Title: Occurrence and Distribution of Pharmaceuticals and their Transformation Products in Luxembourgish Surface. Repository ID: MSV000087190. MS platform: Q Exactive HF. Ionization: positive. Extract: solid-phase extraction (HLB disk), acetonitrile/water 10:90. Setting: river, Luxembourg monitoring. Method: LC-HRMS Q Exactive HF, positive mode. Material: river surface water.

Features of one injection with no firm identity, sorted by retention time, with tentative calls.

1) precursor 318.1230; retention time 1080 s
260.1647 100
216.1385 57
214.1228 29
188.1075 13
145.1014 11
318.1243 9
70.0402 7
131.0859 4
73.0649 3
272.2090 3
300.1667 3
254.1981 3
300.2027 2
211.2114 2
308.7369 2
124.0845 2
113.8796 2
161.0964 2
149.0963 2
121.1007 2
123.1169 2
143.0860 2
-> Likely Pethoxamid, CCOCCN(C(=O)CCl)C(=C(C)C)c1ccccc1 (C16H22ClNO2, [M+Na]+). (p = 0.77).
Possible structures for C16H22ClNO2 [M+Na]+ (probability): 0.77 Pethoxamid, CCOCCN(C(=O)CCl)C(=C(C)C)c1ccccc1; 0.23 something else
Fragment ions: 318.1243 C16H22ClNNaO2+ precursor; 260.1647 C16H22NO2+ (*CC(=O)N(CCOCC)C(=C(C)C)c1ccccc1); 216.1385 C14H18NO+; 214.1228 C14H16NO+; 188.1075 C12H14NO+; 145.1014 C11H13+

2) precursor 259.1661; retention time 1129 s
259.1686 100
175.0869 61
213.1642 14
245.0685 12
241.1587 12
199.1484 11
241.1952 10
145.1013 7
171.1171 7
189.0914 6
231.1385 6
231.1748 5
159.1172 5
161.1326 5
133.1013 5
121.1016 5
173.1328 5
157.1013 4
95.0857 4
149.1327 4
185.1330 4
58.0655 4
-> Best ion formula, uncertain: C15H24NaO2+. This ion alone may not settle the call.

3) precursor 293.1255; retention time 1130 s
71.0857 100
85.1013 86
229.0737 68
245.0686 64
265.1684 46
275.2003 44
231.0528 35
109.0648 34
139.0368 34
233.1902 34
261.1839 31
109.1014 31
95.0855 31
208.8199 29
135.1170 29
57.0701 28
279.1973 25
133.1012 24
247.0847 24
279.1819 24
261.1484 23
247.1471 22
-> Neutral losses: C2H6O to 247.0847. Small ions: 135.1170 C10H15+, 133.1012 C10H13+, 109.1014 C8H13+, 109.0648 C7H9O+, 95.0855 C7H11+, 85.1013 C6H13+, 71.0857 C5H11+, 57.0701 C4H9+. No confident formula. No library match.
